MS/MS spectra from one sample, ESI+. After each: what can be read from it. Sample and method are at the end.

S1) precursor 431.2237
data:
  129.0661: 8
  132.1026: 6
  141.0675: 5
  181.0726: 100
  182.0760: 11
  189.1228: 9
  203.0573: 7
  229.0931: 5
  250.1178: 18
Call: Fragments with one fitting formula: 132.1026 C6H14NO2+, 129.0661 C5H9N2O2+. Eluted at 45 s.

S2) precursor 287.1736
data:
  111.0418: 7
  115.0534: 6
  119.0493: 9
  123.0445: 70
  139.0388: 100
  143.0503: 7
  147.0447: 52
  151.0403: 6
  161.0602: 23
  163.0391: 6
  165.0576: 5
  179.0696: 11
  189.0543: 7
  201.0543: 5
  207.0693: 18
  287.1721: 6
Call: Fragments with one fitting formula: 123.0445 C7H7O2+, 119.0493 C8H7O+. Eluted at 182 s.

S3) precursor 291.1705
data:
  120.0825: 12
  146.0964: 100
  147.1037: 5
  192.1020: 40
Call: C16H23N2O3+; most likely C16H22N2O3 as [M+H]+. No structure assigned. Eluted at 222 s.
Fragment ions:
  146.0964 = C10H12N+
  192.1020 = C11H14NO2+ loss of C5H9NO
Ranked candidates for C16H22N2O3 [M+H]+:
  CC(NC(Cc1ccccc1)C(=O)O)C(=O)N1CCCC1 (in silico): 18%
  something else: 82%

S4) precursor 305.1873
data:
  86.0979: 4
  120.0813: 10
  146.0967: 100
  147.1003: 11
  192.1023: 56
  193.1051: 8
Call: C17H25N2O3+; most likely C17H24N2O3 as [M+H]+. No structure assigned. Class: Carboxylic acids and derivatives. Eluted at 245 s.
Fragment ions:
  120.0813 = C8H10N+
  146.0967 = C10H12N+
  192.1023 = C11H14NO2+

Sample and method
Source given for the study: food metagenome
Mass spectrometer: maXis
Preparation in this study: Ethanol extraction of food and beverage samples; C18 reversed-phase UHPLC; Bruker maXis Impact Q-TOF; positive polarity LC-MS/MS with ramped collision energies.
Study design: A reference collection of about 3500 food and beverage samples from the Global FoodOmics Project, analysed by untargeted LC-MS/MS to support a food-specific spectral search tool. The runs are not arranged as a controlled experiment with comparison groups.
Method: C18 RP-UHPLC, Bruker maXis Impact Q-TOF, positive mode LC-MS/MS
Extract: ethanol
Material: food and beverage
Data set: Global Foodomics dataset 3500
